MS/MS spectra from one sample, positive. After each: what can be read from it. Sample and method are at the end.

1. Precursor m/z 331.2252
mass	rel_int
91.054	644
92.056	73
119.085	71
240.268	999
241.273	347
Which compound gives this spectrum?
By mass alone: 119.085 C9H11+, 91.054 C7H7+. Possible markers: 91.054 (benzyl or tropylium). Formula: undetermined. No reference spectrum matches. It comes off at 6.4 min.

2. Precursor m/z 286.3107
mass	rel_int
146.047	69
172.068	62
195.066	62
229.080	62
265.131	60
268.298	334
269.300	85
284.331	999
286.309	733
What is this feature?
Tentative composition C18H40NO+. It comes off at 6.5 min.

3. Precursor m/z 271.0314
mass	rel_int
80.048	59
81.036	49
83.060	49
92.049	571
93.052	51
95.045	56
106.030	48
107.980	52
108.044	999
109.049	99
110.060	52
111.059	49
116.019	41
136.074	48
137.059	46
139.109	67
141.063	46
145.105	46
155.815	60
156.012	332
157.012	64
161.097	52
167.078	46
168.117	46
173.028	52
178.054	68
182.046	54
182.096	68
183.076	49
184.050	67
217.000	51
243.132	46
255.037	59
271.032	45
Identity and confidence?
Likely sulfamethizole, Cc1nnc(NS(=O)(=O)c2ccc(N)cc2)s1 (C9H10N4O2S2, [M+H]+). (p = 0.89). It comes off at 2.3 min.
Ranked candidates for C9H10N4O2S2 [M+H]+: sulfamethizole, Cc1nnc(NS(=O)(=O)c2ccc(N)cc2)s1, p=0.89; other, p=0.11
Fragment ions: 271.032 = C9H11N4O2S2+ (precursor); 156.012 = C6H6NO2S+; 110.060 = C6H8NO+; 108.044 = C6H6NO+; 106.030 = C6H4NO+; 92.049 = C6H6N+; 83.060 = C4H7N2+

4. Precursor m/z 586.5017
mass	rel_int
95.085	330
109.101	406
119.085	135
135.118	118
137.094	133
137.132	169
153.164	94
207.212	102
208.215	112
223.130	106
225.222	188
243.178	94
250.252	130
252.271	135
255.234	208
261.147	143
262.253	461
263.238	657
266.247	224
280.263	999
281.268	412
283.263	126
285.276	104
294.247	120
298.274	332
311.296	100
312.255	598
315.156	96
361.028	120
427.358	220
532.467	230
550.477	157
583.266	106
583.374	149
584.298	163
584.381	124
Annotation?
Tentative composition C34H68NO6+. This scan alone may not settle the call. (p = 0.74). It comes off at 7.7 min.
Fragment ions: 312.255 = C18H34NO3+; 311.296 = C20H39O2+; 298.274 = C18H36NO2+; 283.263 = C18H35O2+; 280.263 = C18H34NO+; 266.247 = C17H32NO+; 263.238 = C18H31O+; 262.253 = C18H32N+; 261.147 = C16H21O3+; 255.234 = C16H31O2+; 250.252 = C17H32N+; 225.222 = C15H29O+; 207.212 = C15H27+; 153.164 = C11H21+; 137.132 = C10H17+; 119.085 = C9H11+; 109.101 = C8H13+; 95.085 = C7H11+

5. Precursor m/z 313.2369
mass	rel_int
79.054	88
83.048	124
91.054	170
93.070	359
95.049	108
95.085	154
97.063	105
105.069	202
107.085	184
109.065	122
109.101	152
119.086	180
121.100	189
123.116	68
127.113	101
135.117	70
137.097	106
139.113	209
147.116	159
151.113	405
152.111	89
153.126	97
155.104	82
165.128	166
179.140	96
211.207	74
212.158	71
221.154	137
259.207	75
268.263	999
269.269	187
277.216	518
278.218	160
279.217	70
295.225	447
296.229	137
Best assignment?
The ion is C18H33O4+. It comes off at 5.5 min.

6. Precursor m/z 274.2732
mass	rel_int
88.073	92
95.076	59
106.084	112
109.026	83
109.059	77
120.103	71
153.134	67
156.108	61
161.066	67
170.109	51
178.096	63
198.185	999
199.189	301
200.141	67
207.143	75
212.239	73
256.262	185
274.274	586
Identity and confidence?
Losses from the precursor: H2O to 256.262. By mass alone: 120.103 C5H14NO2+. Formula: undetermined. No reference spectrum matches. It comes off at 4.8 min.

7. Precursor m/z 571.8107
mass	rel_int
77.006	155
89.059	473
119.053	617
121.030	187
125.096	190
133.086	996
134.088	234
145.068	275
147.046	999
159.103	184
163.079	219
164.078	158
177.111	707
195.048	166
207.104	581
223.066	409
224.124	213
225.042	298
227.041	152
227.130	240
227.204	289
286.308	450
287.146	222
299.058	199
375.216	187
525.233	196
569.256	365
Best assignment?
By mass alone: 159.103 C8H15O3+, 125.096 C8H13O+, 89.059 C4H9O2+. Possible markers: 89.059 (polyethylene glycol unit). Formula: undetermined. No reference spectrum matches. It comes off at 6.4 min.

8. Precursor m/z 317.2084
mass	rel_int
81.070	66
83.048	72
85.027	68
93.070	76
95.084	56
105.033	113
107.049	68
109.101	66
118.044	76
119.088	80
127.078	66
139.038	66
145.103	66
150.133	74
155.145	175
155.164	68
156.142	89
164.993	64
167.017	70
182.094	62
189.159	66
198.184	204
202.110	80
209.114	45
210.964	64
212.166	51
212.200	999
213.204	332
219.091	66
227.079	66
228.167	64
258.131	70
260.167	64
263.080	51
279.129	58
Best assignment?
By mass alone: 109.101 C8H13+, 93.070 C7H9+, 81.070 C6H9+. Formula: undetermined. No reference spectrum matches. It comes off at 4.0 min.

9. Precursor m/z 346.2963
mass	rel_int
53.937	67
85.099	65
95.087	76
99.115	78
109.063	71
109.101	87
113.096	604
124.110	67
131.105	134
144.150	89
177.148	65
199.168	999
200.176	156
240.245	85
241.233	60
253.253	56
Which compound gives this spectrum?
Tentative composition C19H40NO4+. (p = 0.65). It comes off at 7.7 min.
Ranked candidates for C19H36O4 [M+NH4]+: 2-heptanoyloxypentyl heptanoate, CCCCCCC(=O)OCC(CCC)OC(=O)CCCCCC, p=0.29; other, p=0.71
Fragment ions: 253.253 = C17H33O+ (C2H7NO3 lost); 199.168 = C12H23O2+; 177.148 = C9H21O3+; 113.096 = C7H13O+; 109.101 = C8H13+

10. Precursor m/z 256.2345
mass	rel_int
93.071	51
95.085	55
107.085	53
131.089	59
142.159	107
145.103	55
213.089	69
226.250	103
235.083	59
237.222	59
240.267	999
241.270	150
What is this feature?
Formula: undetermined. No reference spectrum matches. It comes off at 5.7 min.

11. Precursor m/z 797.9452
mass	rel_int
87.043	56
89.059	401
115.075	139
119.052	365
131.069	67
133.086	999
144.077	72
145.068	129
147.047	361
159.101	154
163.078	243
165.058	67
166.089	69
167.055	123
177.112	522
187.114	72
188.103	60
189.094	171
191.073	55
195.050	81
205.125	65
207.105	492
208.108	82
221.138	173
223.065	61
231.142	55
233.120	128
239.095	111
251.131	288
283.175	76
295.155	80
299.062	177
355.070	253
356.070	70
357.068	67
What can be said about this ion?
By mass alone: 89.059 C4H9O2+, 87.043 C4H7O2+. Possible markers: 89.059 (polyethylene glycol unit). Formula: undetermined. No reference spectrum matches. It comes off at 7.5 min.

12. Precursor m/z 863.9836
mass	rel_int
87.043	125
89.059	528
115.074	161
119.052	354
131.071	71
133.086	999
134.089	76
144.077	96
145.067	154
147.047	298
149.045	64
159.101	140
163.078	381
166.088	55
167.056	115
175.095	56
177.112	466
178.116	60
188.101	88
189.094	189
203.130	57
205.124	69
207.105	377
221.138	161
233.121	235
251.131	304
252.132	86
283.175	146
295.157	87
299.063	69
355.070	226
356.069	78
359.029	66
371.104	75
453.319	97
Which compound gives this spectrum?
By mass alone: 131.071 C6H11O3+, 89.059 C4H9O2+. Possible markers: 89.059 (polyethylene glycol unit). Formula: undetermined. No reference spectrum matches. It comes off at 7.4 min.

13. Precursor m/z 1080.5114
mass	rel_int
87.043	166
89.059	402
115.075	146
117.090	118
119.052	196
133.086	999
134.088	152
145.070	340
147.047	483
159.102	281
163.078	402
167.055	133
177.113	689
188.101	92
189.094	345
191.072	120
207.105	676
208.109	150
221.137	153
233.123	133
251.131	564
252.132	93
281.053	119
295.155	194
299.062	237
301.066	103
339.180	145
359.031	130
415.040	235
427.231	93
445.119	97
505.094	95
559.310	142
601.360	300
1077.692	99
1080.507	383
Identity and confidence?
By mass alone: 159.102 C8H15O3+, 89.059 C4H9O2+. Possible markers: 89.059 (polyethylene glycol unit). Formula: undetermined. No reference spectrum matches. It comes off at 7.8 min.

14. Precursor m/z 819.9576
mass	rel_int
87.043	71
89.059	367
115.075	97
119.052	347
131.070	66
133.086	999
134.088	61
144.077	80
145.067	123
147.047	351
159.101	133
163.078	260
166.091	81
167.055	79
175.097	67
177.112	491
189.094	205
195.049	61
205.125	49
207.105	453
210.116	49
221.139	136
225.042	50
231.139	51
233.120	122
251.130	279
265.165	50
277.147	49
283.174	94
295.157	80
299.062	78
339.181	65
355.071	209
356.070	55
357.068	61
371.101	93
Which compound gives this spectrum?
By mass alone: 89.059 C4H9O2+, 87.043 C4H7O2+. Possible markers: 89.059 (polyethylene glycol unit). Formula: undetermined. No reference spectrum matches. It comes off at 7.5 min.

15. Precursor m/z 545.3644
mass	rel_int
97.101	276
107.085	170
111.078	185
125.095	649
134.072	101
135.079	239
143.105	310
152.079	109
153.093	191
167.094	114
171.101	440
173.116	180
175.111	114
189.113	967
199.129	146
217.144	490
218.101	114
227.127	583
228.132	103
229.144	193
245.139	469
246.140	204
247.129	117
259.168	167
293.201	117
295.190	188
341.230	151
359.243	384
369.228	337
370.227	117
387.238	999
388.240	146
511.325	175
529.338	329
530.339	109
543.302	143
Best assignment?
By mass alone: 107.085 C8H11+, 97.101 C7H13+. Formula: undetermined. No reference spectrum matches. It comes off at 5.0 min.

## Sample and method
Sample origin: Homo sapiens
MS platform: maXis
Preparation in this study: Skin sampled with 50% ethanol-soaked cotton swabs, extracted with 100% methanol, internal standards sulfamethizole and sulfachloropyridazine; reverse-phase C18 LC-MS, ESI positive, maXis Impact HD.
Material: hand skin swab
Time: clinic visit
Treatment: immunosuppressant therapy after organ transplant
Extract: methanol 100%
Method: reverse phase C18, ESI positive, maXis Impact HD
Side: Left
Clinical group: transplant recipients, chronic illness
Study: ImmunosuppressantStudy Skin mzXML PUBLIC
